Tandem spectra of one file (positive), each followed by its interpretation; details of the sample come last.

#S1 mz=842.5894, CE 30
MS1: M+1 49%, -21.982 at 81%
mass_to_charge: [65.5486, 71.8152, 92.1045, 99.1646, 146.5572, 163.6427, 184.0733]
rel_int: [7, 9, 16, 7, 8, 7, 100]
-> Likely formula C46H84NO10P ([M+H]+, ion C46H85NO10P+). This scan alone may not settle the call. It comes off at 139 s.
Peaks:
184.0733: C5H15NO4P+

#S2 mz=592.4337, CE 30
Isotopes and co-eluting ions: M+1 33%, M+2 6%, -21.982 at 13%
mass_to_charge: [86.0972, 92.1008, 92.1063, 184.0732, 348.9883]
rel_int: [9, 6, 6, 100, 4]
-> Likely formula C31H62NO7P ([M+H]+, ion C31H63NO7P+). Likely class: Glycerophospholipids. It comes off at 139 s.
Peaks:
184.0732: C5H15NO4P+
86.0972: C5H12N+

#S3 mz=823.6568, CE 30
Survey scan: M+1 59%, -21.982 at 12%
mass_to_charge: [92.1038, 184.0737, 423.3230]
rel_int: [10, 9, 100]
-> Best ion formula, uncertain: C54H88NaO4+. It comes off at 141 s.
Peaks:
423.3230: C27H44NaO2+

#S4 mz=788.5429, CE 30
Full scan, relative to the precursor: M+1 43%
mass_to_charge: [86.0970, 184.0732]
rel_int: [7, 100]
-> Likely the lipid PS 36:2 (C42H78NO10P, [M+H]+). It comes off at 142 s.
Peaks:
184.0732: C5H15NO4P+
86.0970: C5H12N+

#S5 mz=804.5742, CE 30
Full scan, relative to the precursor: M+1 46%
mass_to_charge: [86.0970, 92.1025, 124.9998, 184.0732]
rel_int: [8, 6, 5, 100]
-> Best ion formula, uncertain: C43H83NO10P+. It comes off at 142 s.
Peaks:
184.0732: C5H15NO4P+
124.9998: C2H6O4P+
86.0970: C5H12N+

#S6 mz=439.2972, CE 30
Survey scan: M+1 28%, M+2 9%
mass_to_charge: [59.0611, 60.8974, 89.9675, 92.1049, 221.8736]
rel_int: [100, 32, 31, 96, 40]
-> Composition C27H44KO2+; not identified further. Another ion of the same compound would help confirm this. Some main peaks are unassigned, so the spectrum may be mixed. It comes off at 142 s.

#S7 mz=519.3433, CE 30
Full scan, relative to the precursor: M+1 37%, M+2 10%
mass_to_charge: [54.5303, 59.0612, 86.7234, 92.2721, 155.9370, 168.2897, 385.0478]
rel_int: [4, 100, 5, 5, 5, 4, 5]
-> Best ion formula, uncertain: C29H47N2O6+. Another ion of the same compound would help confirm this. It comes off at 142 s.
Peaks:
59.0612: C2H7N2+

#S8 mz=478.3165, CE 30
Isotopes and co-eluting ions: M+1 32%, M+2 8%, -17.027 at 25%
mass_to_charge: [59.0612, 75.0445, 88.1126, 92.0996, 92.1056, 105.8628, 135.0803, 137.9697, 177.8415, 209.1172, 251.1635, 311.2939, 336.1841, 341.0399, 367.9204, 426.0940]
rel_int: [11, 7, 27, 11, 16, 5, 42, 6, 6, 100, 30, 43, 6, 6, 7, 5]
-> Best ion formula, uncertain: C27H44NO6+. Likely class: Benzene and substituted derivatives. This scan alone may not settle the call. It comes off at 143 s.
Peaks:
209.1172: C12H17O3+
135.0803: C9H11O+
75.0445: C3H7O2+

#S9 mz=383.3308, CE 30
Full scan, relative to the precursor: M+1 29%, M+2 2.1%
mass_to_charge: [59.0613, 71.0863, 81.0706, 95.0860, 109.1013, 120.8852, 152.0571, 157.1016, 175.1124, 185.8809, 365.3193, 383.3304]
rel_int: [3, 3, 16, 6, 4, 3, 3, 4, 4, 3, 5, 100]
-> Likely formula C27H42O ([M+H]+, ion C27H43O+). It comes off at 144 s.
Peaks:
383.3304: precursor
175.1124: C12H15O+
157.1016: C12H13+
109.1013: C8H13+
95.0860: C7H11+
81.0706: C6H9+
71.0863: C5H11+
Possible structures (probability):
3,5-cholestadien-7-one, CC(C)CCCC(C)C1CCC2C3C(=O)C=C4C=CCCC4(C)C3CCC12C as [M+H]+, p=42%
7-Oxocholesterol, CC(C)CCCC(C)C1CCC2C3C(=O)C=C4CC(O)CCC4(C)C3CCC12C as [M+H-H2O]+, p=10%
CC(C)CCCC(C)C1CCC2C3C(C=O)=C4C=CCCC4(C)C3CCC12C as [M+H]+, p=8%
none of these, p=40%

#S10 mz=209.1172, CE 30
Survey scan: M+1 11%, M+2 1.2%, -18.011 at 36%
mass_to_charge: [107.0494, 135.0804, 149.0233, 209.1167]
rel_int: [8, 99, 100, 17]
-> Composition C12H17O3+; not identified further. May be an in-source fragment. It comes off at 144 s.

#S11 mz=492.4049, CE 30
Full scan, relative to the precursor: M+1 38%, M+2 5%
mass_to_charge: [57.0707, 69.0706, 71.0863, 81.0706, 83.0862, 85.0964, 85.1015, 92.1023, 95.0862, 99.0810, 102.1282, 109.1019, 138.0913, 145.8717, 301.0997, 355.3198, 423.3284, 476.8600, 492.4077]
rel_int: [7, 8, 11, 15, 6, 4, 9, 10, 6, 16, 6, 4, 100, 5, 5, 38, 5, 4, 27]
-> Best ion formula, uncertain: C30H54NO4+. It comes off at 144 s.
Peaks:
492.4077: precursor
138.0913: C8H12NO+
109.1019: C8H13+
102.1282: C6H16N+
99.0810: C6H11O+
95.0862: C7H11+
85.1015: C6H13+
83.0862: C6H11+
81.0706: C6H9+
71.0863: C5H11+
69.0706: C5H9+
57.0707: C4H9+

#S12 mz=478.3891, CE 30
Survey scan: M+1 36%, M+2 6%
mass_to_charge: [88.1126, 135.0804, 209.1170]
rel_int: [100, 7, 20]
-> Best ion formula, uncertain: C29H52NO4+. Likely class: Steroids and steroid derivatives. It comes off at 146 s.
Peaks:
209.1170: C12H17O3+
135.0804: C9H11O+
88.1126: C5H14N+

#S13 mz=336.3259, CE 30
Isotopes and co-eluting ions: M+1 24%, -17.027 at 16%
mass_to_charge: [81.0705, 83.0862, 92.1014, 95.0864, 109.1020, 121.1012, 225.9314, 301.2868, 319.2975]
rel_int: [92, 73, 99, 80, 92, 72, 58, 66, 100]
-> Best ion formula, uncertain: C22H42NO+. It comes off at 146 s.
Peaks:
121.1012: C9H13+
109.1020: C8H13+
95.0864: C7H11+
83.0862: C6H11+
81.0705: C6H9+

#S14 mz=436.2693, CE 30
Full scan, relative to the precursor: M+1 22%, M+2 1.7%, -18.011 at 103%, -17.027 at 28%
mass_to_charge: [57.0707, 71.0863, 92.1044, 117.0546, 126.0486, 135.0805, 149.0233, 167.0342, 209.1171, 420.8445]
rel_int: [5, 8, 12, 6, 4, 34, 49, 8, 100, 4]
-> [M+NH4]+ of C24H34O6; a weak lead is CC(C)OCC(O)COc1ccc(C(C)(C)c2ccc(OCC(O)CO)cc2)cc1 or something close to it. Likely class: Benzene and substituted derivatives. It comes off at 146 s.
Peaks:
209.1171: C12H17O3+
167.0342: C8H7O4+
149.0233: C8H5O3+
135.0805: C9H11O+
117.0546: C5H9O3+
71.0863: C5H11+
57.0707: C4H9+
Possible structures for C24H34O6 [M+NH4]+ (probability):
CC(C)OCC(O)COc1ccc(C(C)(C)c2ccc(OCC(O)CO)cc2)cc1, p=26%
none of these, p=74%

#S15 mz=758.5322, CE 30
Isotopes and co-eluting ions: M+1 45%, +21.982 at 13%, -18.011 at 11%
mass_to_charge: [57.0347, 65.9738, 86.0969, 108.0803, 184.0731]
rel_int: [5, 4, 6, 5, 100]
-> Best ion formula, uncertain: C41H77NO9P+. It comes off at 146 s.
Peaks:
184.0731: C5H15NO4P+
108.0803: C7H10N+
86.0969: C5H12N+
57.0347: C3H5O+

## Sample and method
Organism or sample type: Homo sapiens
Instrument: Thermo Q Exactive Orbitrap
Study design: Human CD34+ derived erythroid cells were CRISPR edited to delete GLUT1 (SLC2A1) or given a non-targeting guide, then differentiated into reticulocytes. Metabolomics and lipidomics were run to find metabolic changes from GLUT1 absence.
Sample: extract: MeOH:MeCN:H2O (5:3:2); material: cultured CD34+-derived reticulocytes; method: lipidomics, positive mode
Data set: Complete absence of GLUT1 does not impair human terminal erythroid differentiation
